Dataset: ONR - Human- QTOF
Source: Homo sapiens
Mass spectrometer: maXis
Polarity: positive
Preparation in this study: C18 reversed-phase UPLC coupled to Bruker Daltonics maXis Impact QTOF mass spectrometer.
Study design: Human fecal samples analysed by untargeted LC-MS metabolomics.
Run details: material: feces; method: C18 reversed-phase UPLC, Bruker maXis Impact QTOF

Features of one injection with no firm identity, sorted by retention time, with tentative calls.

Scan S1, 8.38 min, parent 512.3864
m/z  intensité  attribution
95.084  5
123.117  9  C9H15+
125.062  6
142.027  100  C2H9NO4P+
147.114  9
161.132  15  C12H17+
175.142  7
245.229  5
369.350  9
371.370  5
373.265  6
420.278  11
426.295  15
443.306  5
509.338  5
510.295  7
C29H55NO4P+; most likely C29H54NO4P as [M+H]+. No structure assigned. This scan alone may not settle the call.
Possible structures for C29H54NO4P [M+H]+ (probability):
  0.12 CC(C)CCCC(C)C1CCC2C3CCC4CC(OP(=O)(O)OCCN)CCC4(C)C3CCC12C (in silico)
  0.88 none of these

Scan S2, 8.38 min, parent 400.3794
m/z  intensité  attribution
283.271  4
311.295  100  C20H39O2+ (C4H11NO lost)
312.297  15
400.378  8  C24H50NO3+ (precursor)
Tentative composition C24H50NO3+.
Possible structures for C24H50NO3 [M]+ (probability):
  0.45 2-hydroxyethyl-dimethyl-(2-octadecanoyloxyethyl)azanium, CCCCCCCCCCCCCCCCCC(=O)OCC[N+](C)(C)CCO
  0.55 none of these

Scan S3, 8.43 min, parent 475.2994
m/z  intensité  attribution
177.052  7
181.087  5
251.047  91  C12H12O4P+
252.053  16
269.056  5
307.110  100  C16H20O4P+
308.115  21
363.170  89
364.179  14  C20H29O4P+•
419.231  6
473.338  12
475.299  8  C28H44O4P+ (precursor)
C28H44O4P+; most likely C28H43O4P as [M+H]+. No structure assigned. Likely class: Organic phosphoric acids and derivatives.
Possible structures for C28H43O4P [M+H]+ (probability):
  0.30 bis(2,4-ditert-butylphenyl) hydrogen phosphate, CC(C)(C)c1ccc(OP(=O)(O)Oc2ccc(C(C)(C)C)cc2C(C)(C)C)c(C(C)(C)C)c1
  0.07 bis(2,6-ditert-butylphenyl) hydrogen phosphate, CC(C)(C)c1cccc(C(C)(C)C)c1OP(=O)(O)Oc1c(C(C)(C)C)cccc1C(C)(C)C
  0.04 CC(C)(C)CC(C)(C)c1ccc(OP(=O)(O)Oc2ccc(C(C)(C)CC(C)(C)C)cc2)cc1
  0.03 bis(3,5-ditert-butylphenyl) hydrogen phosphate, CC(C)(C)c1cc(OP(=O)(O)Oc2cc(C(C)(C)C)cc(C(C)(C)C)c2)cc(C(C)(C)C)c1
  0.56 none of these

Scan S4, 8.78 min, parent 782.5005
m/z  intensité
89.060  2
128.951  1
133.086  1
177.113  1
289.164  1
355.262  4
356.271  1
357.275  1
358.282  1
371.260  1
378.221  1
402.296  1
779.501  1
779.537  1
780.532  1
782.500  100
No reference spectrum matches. Formula: undetermined. By mass alone: 133.086 C6H13O3+, 89.060 C4H9O2+. Often a marker: 133.086 (polyethylene glycol unit), 89.060 (polyethylene glycol unit); isomers are possible.

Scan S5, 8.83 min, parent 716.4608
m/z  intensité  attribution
89.060  1  C4H9O2+
133.087  1  C6H13O3+
177.111  1
713.440  1
716.460  100  C34H70NO12S+ (precursor)
[M+NH4]+ of C34H66O12S; probably CCCCCCCCC=CCCCCCCCCOCCOCCOCCOCCOCCOCCOCCOC(=O)CS(=O)(=O)O or a near isomer. This scan alone may not settle the call.
Possible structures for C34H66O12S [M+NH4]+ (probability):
  0.72 CCCCCCCCC=CCCCCCCCCOCCOCCOCCOCCOCCOCCOCCOC(=O)CS(=O)(=O)O
  0.28 none of these

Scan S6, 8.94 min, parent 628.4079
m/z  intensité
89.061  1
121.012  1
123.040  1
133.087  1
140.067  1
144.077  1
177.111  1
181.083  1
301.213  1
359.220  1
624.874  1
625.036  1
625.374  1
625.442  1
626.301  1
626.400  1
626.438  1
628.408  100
Tentative composition C30H62NO10S+. This scan alone may not settle the call.

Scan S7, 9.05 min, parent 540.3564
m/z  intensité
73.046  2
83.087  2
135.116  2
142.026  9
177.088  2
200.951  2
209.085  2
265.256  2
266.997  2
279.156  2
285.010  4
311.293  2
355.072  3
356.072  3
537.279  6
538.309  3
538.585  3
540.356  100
Tentative composition C26H54NO8S+. This scan alone may not settle the call.

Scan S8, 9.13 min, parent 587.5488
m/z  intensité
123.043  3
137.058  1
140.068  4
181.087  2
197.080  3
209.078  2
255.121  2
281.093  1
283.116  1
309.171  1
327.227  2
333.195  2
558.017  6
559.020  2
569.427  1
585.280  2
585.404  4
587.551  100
Tentative composition C36H72N2NaO2+. Another ion of the same compound would help confirm this.

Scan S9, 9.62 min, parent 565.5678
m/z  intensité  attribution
237.108  5
281.296  20  C18H37N2+
282.280  100  C18H36NO+
283.282  20
299.306  21  C18H39N2O+
300.307  6
309.327  17  C20H41N2+
310.311  93  C20H40NO+
311.313  22
327.337  21  C20H43N2O+
328.339  6
563.380  8
[M+H]+ of C36H72N2O2; probably N-[2-(hexadecanoylamino)ethyl]octadecanamide, CCCCCCCCCCCCCCCCCC(=O)NCCNC(=O)CCCCCCCCCCCCCCC or a near isomer.
Possible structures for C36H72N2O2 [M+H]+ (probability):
  0.73 N-[2-(hexadecanoylamino)ethyl]octadecanamide, CCCCCCCCCCCCCCCCCC(=O)NCCNC(=O)CCCCCCCCCCCCCCC
  0.27 none of these

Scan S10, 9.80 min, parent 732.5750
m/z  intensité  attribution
149.132  6  C11H17+
158.084  8
161.135  7
181.081  6
184.883  5
203.143  5  C14H19O+
215.179  6  C16H23+
229.159  14  C16H21O+
321.261  14
339.270  31
340.274  9
414.300  100  C26H40NO3+
415.304  26
416.299  6  C22H42NO6+
729.002  9
729.516  13
730.004  6
730.506  7
C44H78NO7+; most likely C44H77NO7 as [M+H]+. No structure assigned. Likely class: Steroids and steroid derivatives. This scan alone may not settle the call.
Possible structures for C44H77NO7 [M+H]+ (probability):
  0.14 CCCCCCC(O)CCCCCCCCCCC(=O)OC1CCC2(C)C(CCC3C2CC(O)C2(C)C(C(C)CCC(=O)NCC(=O)O)CCC32)C1 (in silico)
  0.86 none of these

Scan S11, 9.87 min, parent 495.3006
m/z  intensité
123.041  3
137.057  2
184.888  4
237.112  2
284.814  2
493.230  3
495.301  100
Composition C29H45NaO3P+; not identified further. Another ion of the same compound would help confirm this.

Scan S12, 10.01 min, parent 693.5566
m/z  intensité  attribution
184.888  5
190.901  5
308.295  4  C20H38NO+
326.305  12  C20H40NO2+
340.323  5
534.523  5  C35H68NO2+
550.521  29
551.520  7
552.538  100
553.539  40
554.545  8
690.511  5
690.546  5
691.464  9
691.525  10
Tentatively the lipid PE-Cer 35:0;O3 (C37H77N2O7P, [M+H]+).

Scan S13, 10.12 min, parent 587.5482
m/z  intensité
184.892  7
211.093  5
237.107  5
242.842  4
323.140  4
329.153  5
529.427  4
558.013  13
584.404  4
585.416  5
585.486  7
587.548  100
Composition C36H72N2NaO2+; not identified further. Another ion of the same compound would help confirm this.

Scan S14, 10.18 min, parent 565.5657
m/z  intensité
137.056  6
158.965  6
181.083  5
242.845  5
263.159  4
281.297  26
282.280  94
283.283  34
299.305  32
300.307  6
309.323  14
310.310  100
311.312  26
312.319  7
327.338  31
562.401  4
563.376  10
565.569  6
Tentative composition C36H73N2O2+. This spectrum alone may not be enough to confirm it.

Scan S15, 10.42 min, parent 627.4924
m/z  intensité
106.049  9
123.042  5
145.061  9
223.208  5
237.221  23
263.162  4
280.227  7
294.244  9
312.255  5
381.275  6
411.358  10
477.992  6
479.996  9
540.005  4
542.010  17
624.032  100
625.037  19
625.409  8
Tentative composition C35H67N2O7+. Some main peaks are unassigned, so the spectrum may be mixed.

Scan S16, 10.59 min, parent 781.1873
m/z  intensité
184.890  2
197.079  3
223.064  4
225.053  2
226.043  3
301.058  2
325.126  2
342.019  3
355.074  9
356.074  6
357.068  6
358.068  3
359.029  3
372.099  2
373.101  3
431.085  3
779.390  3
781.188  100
Reads as siloxane background ion. This scan alone may not settle the call.

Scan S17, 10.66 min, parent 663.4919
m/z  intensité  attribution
128.032  2  C3H7NNaO3+
334.234  2  C18H33NNaO3+
359.272  1  C27H35+
403.255  2  C21H36N2NaO4+
421.268  13  C21H38N2NaO5+
422.270  4
435.288  1
495.264  1
530.449  1
558.445  1
576.464  12  C35H62NO5+ (CH6NNaO2 lost)
577.462  6
578.465  2
601.496  1
645.479  3  C36H66N2NaO6+ (H2O lost)
646.487  2  C36H67N2NaO6+•
661.466  1
663.493  100  C36H68N2NaO7+ (precursor)
[M+Na]+ of C36H68N2O7; a weak lead is Topostin D (D640), CCCCCCCCCCCCCC(CC(=O)NCC(=O)NC(CO)C(=O)O)OC(=O)CCCCCCCCCCCC(C)C or something close to it.
Possible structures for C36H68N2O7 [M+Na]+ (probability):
  0.30 CC(C)CCCCCCCCCCCC(=O)OC(CCCCCCCCCCC(C)C)CC(=O)NCC(=O)NC(CO)C(=O)O
  0.11 Topostin D (D640), CCCCCCCCCCCCCC(CC(=O)NCC(=O)NC(CO)C(=O)O)OC(=O)CCCCCCCCCCCC(C)C
  0.04 NAGlySer 15:0/16:0, CCCCCCCCCCCCCCC(=O)OC(CCCCCCCC)CCCCCCC(=O)NCC(=O)NC(CO)C(=O)O
  0.03 CC(C)CCCCCCCCCCCC(CC(=O)NCC(=O)NC(CO)C(=O)O)OC(=O)CCCCCCCCCCC(C)C (in silico)
  0.52 none of these

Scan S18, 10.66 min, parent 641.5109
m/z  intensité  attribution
106.049  23  C3H8NO3+
145.061  68  C5H9N2O3+
146.063  7
163.072  19  C5H11N2O4+
237.222  100  C16H29O+
238.225  19
266.247  48  C17H32NO+
267.249  11
280.267  13
294.242  74  C18H32NO2+
295.245  16
312.253  22  C18H34NO3+
330.262  7
381.276  28  C21H37N2O4+
382.281  11
399.288  24
400.288  10
639.418  8
C36H69N2O7+; most likely C36H68N2O7 as [M+H]+. No structure assigned.
Possible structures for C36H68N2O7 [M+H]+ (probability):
  0.21 Topostin D (D640), CCCCCCCCCCCCCC(CC(=O)NCC(=O)NC(CO)C(=O)O)OC(=O)CCCCCCCCCCCC(C)C
  0.20 CC(C)CCCCCCCCCCCC(=O)OC(CCCCCCCCCCC(C)C)CC(=O)NCC(=O)NC(CO)C(=O)O
  0.13 NAGlySer 15:0/16:0, CCCCCCCCCCCCCCC(=O)OC(CCCCCCCC)CCCCCCC(=O)NCC(=O)NC(CO)C(=O)O
  0.46 none of these

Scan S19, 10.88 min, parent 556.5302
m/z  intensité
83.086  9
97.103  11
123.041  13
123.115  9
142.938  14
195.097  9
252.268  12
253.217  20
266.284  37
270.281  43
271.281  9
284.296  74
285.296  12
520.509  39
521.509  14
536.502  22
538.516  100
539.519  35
Composition C34H70NO4+; not identified further. This scan alone may not settle the call.

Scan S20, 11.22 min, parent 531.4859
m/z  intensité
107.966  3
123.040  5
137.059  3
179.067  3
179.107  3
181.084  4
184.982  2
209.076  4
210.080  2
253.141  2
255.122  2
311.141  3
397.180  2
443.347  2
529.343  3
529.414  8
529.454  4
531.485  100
Composition C32H64N2NaO2+; not identified further. Another ion of the same compound would help confirm this.

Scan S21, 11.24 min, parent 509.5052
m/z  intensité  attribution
191.069  10
193.084  6
209.082  7
226.218  12
237.108  8
243.242  8  C14H31N2O+
253.265  10
254.248  85  C16H32NO+
255.251  12
271.276  12
281.298  12
282.279  100  C18H36NO+
283.282  20
299.308  15
310.309  24  C20H40NO+
311.316  10
335.187  7
507.327  15
[M+H]+ of C32H64N2O2; a weak lead is N-[2-(tetradecanoylamino)ethyl]hexadecanamide, CCCCCCCCCCCCCCCC(=O)NCCNC(=O)CCCCCCCCCCCCC or something close to it. This scan alone may not settle the call.
Possible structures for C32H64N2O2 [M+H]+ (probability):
  0.57 N-[2-(tetradecanoylamino)ethyl]hexadecanamide, CCCCCCCCCCCCCCCC(=O)NCCNC(=O)CCCCCCCCCCCCC
  0.43 none of these

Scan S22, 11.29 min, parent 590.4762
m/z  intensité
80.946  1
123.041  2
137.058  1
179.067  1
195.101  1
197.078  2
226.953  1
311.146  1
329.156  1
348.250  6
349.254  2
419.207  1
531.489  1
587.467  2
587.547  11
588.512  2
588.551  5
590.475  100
Composition C34H65NNaO5+; not identified further. Another ion of the same compound would help confirm this.

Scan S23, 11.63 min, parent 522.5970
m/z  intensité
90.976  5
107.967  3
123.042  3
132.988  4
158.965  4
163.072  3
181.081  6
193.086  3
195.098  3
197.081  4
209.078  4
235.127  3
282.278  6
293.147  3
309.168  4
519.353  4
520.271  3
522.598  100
Tentative composition C36H76N+. This scan alone may not settle the call.

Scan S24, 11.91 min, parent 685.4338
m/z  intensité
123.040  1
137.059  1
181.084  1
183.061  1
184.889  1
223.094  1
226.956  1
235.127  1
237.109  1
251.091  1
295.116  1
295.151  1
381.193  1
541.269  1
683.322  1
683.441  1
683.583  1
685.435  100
Tentative composition C42H63NaO4P+. Another ion of the same compound would help confirm this.

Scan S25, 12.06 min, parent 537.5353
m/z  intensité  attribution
281.295  17  C18H37N2+
282.280  100  C18H36NO+
283.283  21
299.305  22  C18H39N2O+
300.310  5
[M+H]+ of C34H68N2O2; a weak lead is N-[2-(hexadecanoylamino)ethyl]hexadecanamide, CCCCCCCCCCCCCCCC(=O)NCCNC(=O)CCCCCCCCCCCCCCC or something close to it.
Possible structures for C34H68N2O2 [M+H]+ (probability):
  0.68 N-[2-(hexadecanoylamino)ethyl]hexadecanamide, CCCCCCCCCCCCCCCC(=O)NCCNC(=O)CCCCCCCCCCCCCCC
  0.32 none of these
